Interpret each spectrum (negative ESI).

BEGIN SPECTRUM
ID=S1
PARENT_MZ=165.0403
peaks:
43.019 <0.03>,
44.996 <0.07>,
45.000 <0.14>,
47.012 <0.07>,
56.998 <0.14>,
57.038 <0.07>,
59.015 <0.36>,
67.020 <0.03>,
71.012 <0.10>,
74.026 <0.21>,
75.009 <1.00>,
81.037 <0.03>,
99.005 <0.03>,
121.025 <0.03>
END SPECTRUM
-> Tentatively Xylonic acid, O=C(O)C(O)C(O)C(O)CO (C5H10O6, [M-H]-). tR 5.7 min.
Structure candidates for C5H10O6 [M-H]-, most likely first: Xylonic acid, O=C(O)C(O)C(O)C(O)CO, p=0.56; 5-(hydroxymethyl)oxolane-2,2,3,4-tetrol, OCC1OC(O)(O)C(O)C1O, p=0.06; Apionic acid, O=C(O)C(O)C(O)(CO)CO, p=0.05; 2-(hydroxymethyl)oxolane-2,3,4,5-tetrol, OCC1(O)OC(O)C(O)C1O, p=0.04; something else, p=0.29
Peak assignments: 56.998 C2HO2-; 59.015 C2H3O2-; 75.009 C2H3O3- loss of C3H6O3

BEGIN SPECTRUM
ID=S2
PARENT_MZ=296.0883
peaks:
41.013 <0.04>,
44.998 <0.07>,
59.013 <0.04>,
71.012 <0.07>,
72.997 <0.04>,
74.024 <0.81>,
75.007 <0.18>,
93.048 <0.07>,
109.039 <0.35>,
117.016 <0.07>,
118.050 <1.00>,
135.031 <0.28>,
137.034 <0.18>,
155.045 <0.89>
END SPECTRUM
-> Best ion formula, uncertain: C12H14N3O6-. This ion alone may not settle the call. tR 5.7 min.
Peak assignments: 44.998 CHO2-; 74.024 C2H4NO2-; 118.050 C4H8NO3-; 135.031 C4H7O5-; 155.045 C6H7N2O3-

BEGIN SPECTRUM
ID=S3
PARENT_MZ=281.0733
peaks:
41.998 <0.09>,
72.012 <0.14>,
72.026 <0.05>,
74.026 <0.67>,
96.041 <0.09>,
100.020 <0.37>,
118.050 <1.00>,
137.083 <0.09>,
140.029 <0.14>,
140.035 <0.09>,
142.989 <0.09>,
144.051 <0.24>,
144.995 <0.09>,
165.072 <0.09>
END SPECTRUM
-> Fragments with one fitting formula: 140.035 C6H6NO3-, 118.050 C4H8NO3-, 74.026 C2H4NO2-. Commonly read as 74.026 (glycinate), though other structures fit. tR 5.7 min.

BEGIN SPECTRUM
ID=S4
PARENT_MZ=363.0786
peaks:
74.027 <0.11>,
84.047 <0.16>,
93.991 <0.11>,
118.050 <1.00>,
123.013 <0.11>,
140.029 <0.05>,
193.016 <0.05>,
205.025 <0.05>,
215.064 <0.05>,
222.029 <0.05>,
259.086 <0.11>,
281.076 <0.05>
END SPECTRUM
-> Fragments with one fitting formula: 118.050 C4H8NO3-, 84.047 C4H6NO-. tR 5.7 min.

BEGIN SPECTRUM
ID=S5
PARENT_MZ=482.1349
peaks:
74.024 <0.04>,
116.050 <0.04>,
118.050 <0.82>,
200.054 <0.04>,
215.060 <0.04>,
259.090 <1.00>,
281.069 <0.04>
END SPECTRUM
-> Tentative formulas, best first: C18H28NO12S-, score 0.70. Top candidate: [M-H]- of C18H29NO12S. Under C18H28NO12S-: assigned ions: 281.069 C10H17O7S-, 215.060 C6H15O6S-, 200.054 C12H10NS-, 118.050 C4H8NO3-, 116.050 C8H6N-, 74.024 C2H4NO2-. tR 5.7 min.

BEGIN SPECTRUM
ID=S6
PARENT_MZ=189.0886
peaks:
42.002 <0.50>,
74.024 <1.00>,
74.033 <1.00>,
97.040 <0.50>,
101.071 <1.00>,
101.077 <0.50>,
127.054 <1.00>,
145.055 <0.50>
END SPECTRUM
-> Ion C7H13N2O4-, likely [M-H]- of C7H14N2O4; structure open. Much of the strong signal is not assigned to this ion. tR 5.7 min.

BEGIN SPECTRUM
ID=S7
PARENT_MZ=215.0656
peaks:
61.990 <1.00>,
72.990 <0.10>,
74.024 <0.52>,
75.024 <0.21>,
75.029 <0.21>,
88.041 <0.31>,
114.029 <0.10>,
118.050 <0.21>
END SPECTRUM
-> Fragments with one fitting formula: 118.050 C4H8NO3-, 88.041 C3H6NO2-, 74.024 C2H4NO2-. Commonly read as 74.024 (glycinate), though other structures fit. tR 5.7 min.

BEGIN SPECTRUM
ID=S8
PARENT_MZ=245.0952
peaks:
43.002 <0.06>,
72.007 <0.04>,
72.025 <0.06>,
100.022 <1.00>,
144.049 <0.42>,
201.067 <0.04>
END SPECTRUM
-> Tentative formulas, best first: C10H17N2O3S-, score 0.09. tR 5.7 min.

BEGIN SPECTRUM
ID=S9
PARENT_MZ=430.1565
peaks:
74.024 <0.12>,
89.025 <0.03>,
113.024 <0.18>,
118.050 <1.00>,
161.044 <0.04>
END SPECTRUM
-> Best ion formula, uncertain: C15H28NO13-. tR 5.7 min.
Peak assignments: 74.024 C2H4NO2-; 113.024 C5H5O3-; 118.050 C4H8NO3-

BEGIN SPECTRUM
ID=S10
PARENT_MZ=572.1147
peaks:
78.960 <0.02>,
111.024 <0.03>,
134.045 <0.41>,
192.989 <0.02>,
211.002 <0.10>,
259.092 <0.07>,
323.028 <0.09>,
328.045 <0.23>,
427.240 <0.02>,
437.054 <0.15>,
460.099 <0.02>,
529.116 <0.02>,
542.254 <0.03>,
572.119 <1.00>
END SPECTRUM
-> [M-H]- of C19H24N7O12P; a weak lead is Nc1ncnc2c1ncn2C1OC(CO)C(OP(=O)(O)OCC2OC(n3ccc(=O)[nH]c3=O)C(O)C2O)C1O or something close to it. tR 5.7 min.
Structure candidates for C19H24N7O12P [M-H]-, most likely first: Nc1ncnc2c1ncn2C1OC(CO)C(OP(=O)(O)OCC2OC(n3ccc(=O)[nH]c3=O)C(O)C2O)C1O, p=0.21; Uridylyladenosine, Nc1ncnc2c1ncn2C1OC(COP(=O)(O)OC2C(CO)OC(n3ccc(=O)[nH]c3=O)C2O)C(O)C1O, p=0.12; Nc1ncnc2c1ncn2C1OC(COP(=O)(O)OC2C(O)C(CO)OC2n2ccc(O)nc2=O)C(O)C1O, p=0.06; something else, p=0.61
Peak assignments: 134.045 C4H8NO4-; 572.119 precursor

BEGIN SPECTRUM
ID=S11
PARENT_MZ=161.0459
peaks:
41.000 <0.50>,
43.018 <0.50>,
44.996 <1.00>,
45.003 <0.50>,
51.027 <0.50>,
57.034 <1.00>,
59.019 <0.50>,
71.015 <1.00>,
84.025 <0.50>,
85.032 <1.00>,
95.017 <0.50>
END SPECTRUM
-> Best ion formula, uncertain: C6H9O5-. Much of the strong signal is not assigned to this ion. tR 5.7 min.

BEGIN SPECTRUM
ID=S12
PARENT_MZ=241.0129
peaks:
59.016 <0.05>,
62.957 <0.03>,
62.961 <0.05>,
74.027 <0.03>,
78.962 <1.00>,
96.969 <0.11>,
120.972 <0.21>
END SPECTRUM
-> Ion formula C6H10O8P-; adduct and structure open. This scan alone may not settle the call. Much of the strong signal is not assigned to this ion. tR 5.7 min.

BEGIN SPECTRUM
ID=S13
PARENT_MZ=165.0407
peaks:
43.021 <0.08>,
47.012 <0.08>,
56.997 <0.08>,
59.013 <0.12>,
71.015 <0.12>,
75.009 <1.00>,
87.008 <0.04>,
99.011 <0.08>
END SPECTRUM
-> [M-H]- of C5H10O6, probably Xylonic acid, O=C(O)C(O)C(O)C(O)CO. Likely class: Organooxygen compounds. tR 5.8 min.
Structure candidates for C5H10O6 [M-H]-, most likely first: Xylonic acid, O=C(O)C(O)C(O)C(O)CO, p=0.74; something else, p=0.26
Peak assignments: 59.013 C2H3O2- acetate or sugar cross-ring ion; 75.009 C2H3O3- loss of C3H6O3

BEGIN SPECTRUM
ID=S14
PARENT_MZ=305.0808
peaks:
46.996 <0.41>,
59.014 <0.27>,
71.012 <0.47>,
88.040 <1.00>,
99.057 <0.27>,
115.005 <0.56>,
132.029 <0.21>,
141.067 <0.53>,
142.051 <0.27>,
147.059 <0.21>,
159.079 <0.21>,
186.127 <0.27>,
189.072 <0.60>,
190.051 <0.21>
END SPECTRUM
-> Fragments with one fitting formula: 142.051 C6H8NO3-, 115.005 C4H3O4-, 99.057 C4H7N2O-, 88.040 C3H6NO2-, 59.014 C2H3O2-. tR 5.8 min.

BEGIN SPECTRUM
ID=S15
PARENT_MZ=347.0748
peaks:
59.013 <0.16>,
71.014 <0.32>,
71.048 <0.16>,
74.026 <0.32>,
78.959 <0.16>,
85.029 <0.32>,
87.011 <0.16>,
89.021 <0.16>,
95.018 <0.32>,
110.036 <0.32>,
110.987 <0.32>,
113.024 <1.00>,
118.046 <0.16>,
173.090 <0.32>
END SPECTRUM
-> Ion formula C11H20ClO10-; adduct and structure open. This ion alone may not settle the call. tR 5.8 min.

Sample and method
Organism: Homo sapiens
Mass spectrometer: ABI Sciex 6600 TripleTOF
Material: Cultured cells
Genotype: wild type
Strain: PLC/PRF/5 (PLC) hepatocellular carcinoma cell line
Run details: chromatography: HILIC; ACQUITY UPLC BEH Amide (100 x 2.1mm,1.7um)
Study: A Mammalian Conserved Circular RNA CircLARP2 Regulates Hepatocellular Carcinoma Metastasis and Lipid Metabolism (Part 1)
